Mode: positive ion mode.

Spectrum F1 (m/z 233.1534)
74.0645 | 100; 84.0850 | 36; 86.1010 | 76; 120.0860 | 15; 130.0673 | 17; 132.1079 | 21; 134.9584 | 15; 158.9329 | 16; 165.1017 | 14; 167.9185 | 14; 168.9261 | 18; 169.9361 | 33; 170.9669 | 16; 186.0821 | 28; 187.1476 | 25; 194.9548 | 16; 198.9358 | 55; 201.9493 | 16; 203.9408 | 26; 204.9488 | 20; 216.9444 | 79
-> Precursor loses CH2O2 to 187.1476. Observed at 55 s.

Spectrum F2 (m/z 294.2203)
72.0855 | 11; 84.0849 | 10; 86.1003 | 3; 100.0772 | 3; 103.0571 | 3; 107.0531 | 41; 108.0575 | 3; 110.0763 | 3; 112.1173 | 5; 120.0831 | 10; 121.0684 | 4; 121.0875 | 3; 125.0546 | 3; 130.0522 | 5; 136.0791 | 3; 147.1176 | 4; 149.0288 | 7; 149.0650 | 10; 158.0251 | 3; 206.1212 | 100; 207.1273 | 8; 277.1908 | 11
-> Tentative composition C16H28N3O2+. Some main peaks are unassigned, so the spectrum may be mixed. Observed at 60 s.

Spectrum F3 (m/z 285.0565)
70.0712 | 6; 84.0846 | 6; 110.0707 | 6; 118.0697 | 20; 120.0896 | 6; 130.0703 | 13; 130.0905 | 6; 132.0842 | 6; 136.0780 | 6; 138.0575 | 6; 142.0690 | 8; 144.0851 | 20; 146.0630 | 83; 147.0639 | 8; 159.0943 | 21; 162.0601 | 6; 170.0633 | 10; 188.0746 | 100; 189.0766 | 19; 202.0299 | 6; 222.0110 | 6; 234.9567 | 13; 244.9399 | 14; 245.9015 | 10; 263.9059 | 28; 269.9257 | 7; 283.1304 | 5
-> Ion formula C11H13N2O5S+; adduct and structure open. Some main peaks are unassigned, so the spectrum may be mixed. Observed at 64 s.

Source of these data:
Source: Mus musculus
Instrument: impact
Health: Chagas disease (infected)
Time: day 21 post-infection
Treatment: Trypanosoma cruzi infection (CL+Luc)
Latitude and longitude as deposited: 32.84 N, 117.26 W
Material: feces
Method: LC-MS C18 positive ESI, maXis Impact
Extract: 50% methanol
Infection phase: post
